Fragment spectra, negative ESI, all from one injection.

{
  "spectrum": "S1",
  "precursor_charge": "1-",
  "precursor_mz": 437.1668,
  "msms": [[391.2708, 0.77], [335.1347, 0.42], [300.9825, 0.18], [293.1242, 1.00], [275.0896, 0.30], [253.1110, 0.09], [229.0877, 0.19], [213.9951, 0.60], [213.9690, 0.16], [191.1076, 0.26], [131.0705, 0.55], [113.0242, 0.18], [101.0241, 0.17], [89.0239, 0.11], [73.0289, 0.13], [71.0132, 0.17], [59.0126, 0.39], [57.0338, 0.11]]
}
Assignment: Likely formula C18H30O12 ([M-H]-, ion C18H29O12-). The spectrum may be mixed. Elutes at 330 s. CE 40.

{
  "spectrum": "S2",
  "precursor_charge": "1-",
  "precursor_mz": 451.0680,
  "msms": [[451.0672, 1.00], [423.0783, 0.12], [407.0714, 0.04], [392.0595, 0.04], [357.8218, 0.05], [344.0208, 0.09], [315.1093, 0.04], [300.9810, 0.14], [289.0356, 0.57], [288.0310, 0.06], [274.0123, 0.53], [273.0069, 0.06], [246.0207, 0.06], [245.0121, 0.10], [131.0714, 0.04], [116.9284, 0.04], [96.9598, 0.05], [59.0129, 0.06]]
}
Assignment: Candidate ion formulas, none certain: C15H21N2O10P2- 0.13. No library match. Elutes at 330 s. CE 40.

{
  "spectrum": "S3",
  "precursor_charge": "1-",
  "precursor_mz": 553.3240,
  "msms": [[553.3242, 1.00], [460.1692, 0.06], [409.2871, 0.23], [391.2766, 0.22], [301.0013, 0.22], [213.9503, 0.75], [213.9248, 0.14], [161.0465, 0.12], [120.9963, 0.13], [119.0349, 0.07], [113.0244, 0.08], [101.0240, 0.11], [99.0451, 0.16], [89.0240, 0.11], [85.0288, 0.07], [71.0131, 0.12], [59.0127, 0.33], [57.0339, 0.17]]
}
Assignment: No confident formula. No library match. Elutes at 330 s. CE 40.

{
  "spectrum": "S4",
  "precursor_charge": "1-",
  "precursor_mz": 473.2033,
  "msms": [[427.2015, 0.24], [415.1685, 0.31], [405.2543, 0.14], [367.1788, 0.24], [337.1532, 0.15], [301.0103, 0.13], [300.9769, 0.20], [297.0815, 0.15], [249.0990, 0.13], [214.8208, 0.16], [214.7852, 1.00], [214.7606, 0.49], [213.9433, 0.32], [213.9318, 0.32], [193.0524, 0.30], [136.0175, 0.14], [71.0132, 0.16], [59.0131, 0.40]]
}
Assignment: Ion formula probably C22H33O11-. Much of the strong signal is not assigned to this ion. Elutes at 330 s. CE 40.

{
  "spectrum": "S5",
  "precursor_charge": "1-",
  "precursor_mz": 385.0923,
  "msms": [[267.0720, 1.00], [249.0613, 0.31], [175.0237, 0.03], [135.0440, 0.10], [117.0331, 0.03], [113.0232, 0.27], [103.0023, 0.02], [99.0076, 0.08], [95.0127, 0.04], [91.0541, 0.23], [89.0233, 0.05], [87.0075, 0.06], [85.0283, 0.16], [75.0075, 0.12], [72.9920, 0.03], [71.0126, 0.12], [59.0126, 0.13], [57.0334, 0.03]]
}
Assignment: Ion formula probably C14H22ClO10-. Another ion of the same compound would help confirm this. The spectrum may be mixed. Elutes at 330 s. CE 40.

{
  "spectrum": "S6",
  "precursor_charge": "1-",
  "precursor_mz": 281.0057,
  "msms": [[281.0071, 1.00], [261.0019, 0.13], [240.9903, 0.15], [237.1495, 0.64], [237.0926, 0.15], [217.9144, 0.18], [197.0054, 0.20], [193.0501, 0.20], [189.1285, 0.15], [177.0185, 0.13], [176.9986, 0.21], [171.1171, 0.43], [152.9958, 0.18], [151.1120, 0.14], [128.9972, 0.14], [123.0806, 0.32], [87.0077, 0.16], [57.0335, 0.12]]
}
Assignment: No confident formula. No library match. The spectrum may be mixed. Elutes at 330 s. CE 40.

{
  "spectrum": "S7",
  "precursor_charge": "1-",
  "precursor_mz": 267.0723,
  "msms": [[267.0716, 1.00, "C9H15O9- (precursor)"], [247.0051, 0.05], [226.9943, 0.05], [206.9903, 0.06], [199.0023, 0.04], [182.9894, 0.07], [178.9923, 0.07], [163.0026, 0.05], [134.0363, 0.05, "C8H6O2-•"], [116.9946, 0.07], [113.0233, 0.29, "C5H5O3-"], [99.0081, 0.04, "C4H3O3-"], [89.0232, 0.07, "C3H5O3-"], [87.0076, 0.07, "C3H3O3-"], [85.0284, 0.20, "C4H5O2-"], [75.0076, 0.08, "C2H3O3-"], [71.0127, 0.17, "C3H3O2-"], [59.0127, 0.14, "C2H3O2-"]]
}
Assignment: Likely formula C9H16O9 ([M-H]-, ion C9H15O9-). Estimated probability 0.89. The spectrum may be mixed. Elutes at 330 s. CE 40.

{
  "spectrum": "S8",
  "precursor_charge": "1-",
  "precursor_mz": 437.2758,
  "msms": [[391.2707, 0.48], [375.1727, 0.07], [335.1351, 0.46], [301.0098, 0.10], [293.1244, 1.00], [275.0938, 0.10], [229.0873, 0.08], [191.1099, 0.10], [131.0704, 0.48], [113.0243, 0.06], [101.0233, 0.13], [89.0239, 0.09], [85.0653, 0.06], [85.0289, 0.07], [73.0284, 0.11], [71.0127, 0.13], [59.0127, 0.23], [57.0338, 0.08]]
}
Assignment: No confident formula. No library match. The spectrum may be mixed. Elutes at 330 s. CE 40.

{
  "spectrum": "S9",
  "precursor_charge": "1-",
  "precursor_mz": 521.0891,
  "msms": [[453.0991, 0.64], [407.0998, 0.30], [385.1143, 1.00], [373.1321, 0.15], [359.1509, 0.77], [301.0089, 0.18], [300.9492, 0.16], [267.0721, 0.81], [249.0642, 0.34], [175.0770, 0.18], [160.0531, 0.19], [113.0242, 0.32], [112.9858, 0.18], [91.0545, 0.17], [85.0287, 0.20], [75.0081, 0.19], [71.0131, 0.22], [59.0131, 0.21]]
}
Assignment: No confident formula. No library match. The spectrum may be mixed. Elutes at 330 s. CE 40.

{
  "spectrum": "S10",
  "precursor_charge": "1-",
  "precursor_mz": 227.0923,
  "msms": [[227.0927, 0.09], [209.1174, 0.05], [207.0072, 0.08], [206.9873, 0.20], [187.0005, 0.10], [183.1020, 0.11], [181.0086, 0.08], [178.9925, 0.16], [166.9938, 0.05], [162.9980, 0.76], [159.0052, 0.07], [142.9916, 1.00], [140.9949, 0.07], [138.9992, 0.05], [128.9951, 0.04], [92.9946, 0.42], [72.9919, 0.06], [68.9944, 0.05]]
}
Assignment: Ion formula probably C11H15O5-. This scan alone may not settle the call. Much of the strong signal is not assigned to this ion. The spectrum may be mixed. Elutes at 331 s. CE 40.

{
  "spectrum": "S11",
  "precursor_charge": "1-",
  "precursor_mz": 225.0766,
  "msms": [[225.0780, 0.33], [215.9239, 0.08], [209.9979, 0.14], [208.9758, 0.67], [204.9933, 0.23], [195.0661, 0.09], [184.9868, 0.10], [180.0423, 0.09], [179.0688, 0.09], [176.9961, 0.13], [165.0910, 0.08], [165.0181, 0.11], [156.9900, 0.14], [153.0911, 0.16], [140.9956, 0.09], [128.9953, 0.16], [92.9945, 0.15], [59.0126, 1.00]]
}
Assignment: Ion formula probably C11H13O5-. The spectrum may be mixed. Elutes at 331 s. CE 40.

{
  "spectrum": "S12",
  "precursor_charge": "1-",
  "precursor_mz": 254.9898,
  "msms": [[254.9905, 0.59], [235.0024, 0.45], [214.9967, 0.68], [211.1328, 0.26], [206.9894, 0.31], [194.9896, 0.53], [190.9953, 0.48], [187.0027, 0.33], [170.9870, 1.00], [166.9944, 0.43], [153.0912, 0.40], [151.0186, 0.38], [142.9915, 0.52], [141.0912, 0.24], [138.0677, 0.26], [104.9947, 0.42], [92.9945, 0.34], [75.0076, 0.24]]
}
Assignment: Ion formula probably C6H2F7O3-. This scan alone may not settle the call. The spectrum may be mixed. Elutes at 331 s. CE 40.

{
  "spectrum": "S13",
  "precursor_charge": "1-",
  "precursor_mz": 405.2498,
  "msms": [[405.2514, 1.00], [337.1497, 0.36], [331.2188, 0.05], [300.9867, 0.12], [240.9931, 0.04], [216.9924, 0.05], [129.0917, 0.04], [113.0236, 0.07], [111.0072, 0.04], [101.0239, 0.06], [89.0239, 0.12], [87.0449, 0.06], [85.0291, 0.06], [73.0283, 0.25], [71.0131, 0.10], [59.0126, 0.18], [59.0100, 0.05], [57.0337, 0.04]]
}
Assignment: No confident formula. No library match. The spectrum may be mixed. Elutes at 331 s. CE 40.

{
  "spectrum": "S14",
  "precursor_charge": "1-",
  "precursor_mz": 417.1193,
  "msms": [[402.1334, 0.11], [387.1078, 0.17], [349.1149, 0.16], [219.0655, 0.12, "C12H11O4-"], [193.0504, 0.14], [189.0575, 0.07], [181.0500, 1.00, "C9H9O4-"], [178.0284, 0.08], [175.0782, 0.08], [167.0360, 0.10], [166.0263, 0.67, "C8H6O4-•"], [160.0537, 0.08], [153.0547, 0.13, "C8H9O3-"], [151.0026, 0.18], [138.0312, 0.18, "C7H6O3-•"], [137.0234, 0.12, "C7H5O3-"], [123.0079, 0.10], [59.0126, 0.14, "C2H3O2-"]]
}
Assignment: Ion formula probably C21H21O9-. Estimated probability 0.72. The spectrum may be mixed. Elutes at 331 s. CE 40.

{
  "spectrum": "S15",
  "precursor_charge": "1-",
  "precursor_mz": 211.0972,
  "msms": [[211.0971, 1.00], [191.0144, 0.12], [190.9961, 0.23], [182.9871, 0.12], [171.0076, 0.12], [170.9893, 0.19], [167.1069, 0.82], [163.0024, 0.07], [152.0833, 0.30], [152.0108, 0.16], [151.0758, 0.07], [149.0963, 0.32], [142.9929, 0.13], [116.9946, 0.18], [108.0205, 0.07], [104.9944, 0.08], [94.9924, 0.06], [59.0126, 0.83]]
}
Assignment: Precursor loses CO2 to 167.1069. No confident formula. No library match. Elutes at 331 s. CE 40.

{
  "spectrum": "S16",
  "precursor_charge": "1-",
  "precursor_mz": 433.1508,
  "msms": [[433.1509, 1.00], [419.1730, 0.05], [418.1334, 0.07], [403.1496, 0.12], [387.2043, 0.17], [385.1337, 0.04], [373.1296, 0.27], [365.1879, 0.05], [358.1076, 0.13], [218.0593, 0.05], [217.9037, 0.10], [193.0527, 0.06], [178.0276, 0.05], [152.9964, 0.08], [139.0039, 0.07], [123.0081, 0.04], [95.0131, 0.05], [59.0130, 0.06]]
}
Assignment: No confident formula. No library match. The spectrum may be mixed. Elutes at 331 s. CE 40.

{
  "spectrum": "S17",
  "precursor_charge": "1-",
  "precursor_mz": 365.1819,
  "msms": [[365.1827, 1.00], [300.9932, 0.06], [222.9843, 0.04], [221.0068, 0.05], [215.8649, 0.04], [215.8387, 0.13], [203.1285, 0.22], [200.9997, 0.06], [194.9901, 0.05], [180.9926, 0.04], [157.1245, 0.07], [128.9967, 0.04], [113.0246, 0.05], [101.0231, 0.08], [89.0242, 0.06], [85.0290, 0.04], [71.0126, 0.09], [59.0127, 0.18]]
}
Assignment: Precursor loses C6H10O5 to 203.1285. No confident formula. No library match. The spectrum may be mixed. Elutes at 332 s. CE 40.

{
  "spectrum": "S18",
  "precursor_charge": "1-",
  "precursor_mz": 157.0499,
  "msms": [[157.0498, 0.19, "C7H9O4- (precursor)"], [137.0014, 0.07], [128.9948, 0.04], [116.9947, 0.08], [113.0597, 1.00, "C6H9O2- loss of CO2"], [89.0232, 0.07, "C3H5O3- loss of C4H4O"]]
}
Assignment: Likely formula C7H10O4 ([M-H]-, ion C7H9O4-). Estimated probability 0.88. Elutes at 332 s. CE 40.

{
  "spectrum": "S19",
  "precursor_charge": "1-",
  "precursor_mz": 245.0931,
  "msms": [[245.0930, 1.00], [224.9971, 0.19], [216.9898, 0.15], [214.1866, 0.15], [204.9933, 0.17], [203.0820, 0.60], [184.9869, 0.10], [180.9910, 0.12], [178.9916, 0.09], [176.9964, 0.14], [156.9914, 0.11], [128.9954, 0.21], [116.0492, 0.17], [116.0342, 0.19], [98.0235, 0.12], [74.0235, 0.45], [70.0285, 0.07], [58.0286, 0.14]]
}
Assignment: Precursor loses C2H2O to 203.0820, C5H7NO3 to 116.0492. No confident formula. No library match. Elutes at 332 s. CE 40.

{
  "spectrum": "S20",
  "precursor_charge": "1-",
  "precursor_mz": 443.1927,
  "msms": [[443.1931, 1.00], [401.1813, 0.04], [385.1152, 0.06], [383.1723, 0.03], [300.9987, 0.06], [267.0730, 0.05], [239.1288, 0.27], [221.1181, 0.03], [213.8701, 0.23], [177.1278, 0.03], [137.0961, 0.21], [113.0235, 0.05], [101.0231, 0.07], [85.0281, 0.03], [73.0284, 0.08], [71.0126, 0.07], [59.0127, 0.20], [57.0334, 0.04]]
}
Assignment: No confident formula. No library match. Elutes at 332 s. CE 40.

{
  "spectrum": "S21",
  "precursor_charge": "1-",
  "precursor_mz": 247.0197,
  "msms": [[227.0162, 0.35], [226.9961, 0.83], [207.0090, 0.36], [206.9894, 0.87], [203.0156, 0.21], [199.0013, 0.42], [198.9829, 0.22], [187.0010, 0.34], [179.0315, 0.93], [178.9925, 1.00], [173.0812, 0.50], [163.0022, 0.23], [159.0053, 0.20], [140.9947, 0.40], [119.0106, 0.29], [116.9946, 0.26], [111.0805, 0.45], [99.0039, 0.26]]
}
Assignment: No confident formula. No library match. The spectrum may be mixed. Elutes at 332 s. CE 40.

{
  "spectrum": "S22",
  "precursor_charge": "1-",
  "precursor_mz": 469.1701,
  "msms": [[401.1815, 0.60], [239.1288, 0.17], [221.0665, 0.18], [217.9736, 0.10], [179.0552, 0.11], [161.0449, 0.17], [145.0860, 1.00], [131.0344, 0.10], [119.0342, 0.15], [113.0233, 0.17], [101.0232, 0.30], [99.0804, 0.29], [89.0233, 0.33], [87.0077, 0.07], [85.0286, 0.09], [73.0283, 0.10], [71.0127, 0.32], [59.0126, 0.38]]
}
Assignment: No confident formula. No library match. The spectrum may be mixed. Elutes at 333 s. CE 40.

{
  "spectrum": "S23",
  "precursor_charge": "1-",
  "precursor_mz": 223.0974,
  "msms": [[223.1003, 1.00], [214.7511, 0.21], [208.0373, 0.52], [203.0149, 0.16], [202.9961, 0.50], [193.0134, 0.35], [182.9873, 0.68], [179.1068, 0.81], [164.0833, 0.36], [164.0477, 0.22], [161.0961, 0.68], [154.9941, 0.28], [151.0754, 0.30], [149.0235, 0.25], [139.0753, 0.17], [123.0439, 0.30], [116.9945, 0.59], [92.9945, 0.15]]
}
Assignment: Precursor loses CO2 to 179.1068. No confident formula. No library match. The spectrum may be mixed. Elutes at 333 s. CE 40.

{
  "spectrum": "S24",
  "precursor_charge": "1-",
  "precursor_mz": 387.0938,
  "msms": [[343.1187, 0.08], [341.1092, 0.11], [269.0769, 0.06], [249.0616, 0.23], [213.8707, 0.11], [193.0501, 0.22, "C10H9O4-"], [178.0265, 0.10], [164.0470, 0.03], [137.0234, 1.00, "C7H5O3-"], [134.0363, 0.08], [123.0442, 0.03], [113.0233, 0.07, "C5H5O3-"], [101.0233, 0.04], [93.0334, 0.30, "C6H5O-"], [89.0232, 0.06, "C3H5O3-"], [85.0284, 0.04, "C4H5O2-"], [71.0127, 0.08, "C3H3O2-"], [59.0127, 0.10, "C2H3O2-"]]
}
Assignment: Composition C16H19O11-; not identified further. This scan alone may not settle the call. Estimated probability 0.98. The spectrum may be mixed. Elutes at 333 s. CE 40.

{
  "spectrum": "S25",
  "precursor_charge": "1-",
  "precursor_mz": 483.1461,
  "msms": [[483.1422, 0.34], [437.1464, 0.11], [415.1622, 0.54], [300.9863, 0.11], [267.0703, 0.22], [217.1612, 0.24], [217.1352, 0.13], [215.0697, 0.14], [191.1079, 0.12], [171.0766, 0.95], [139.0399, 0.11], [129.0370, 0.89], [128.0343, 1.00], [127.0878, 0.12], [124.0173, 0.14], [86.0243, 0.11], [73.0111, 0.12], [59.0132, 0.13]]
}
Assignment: No confident formula. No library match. Elutes at 333 s. CE 40.

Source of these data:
Source: Triticum aestivum
Mass spectrometer: Thermo Q Exactive HF-X Orbitrap
Strain: Zhengmai 7698
Material: grain
Extract: 80% methanol
Method: negative polarity, C18
Sample: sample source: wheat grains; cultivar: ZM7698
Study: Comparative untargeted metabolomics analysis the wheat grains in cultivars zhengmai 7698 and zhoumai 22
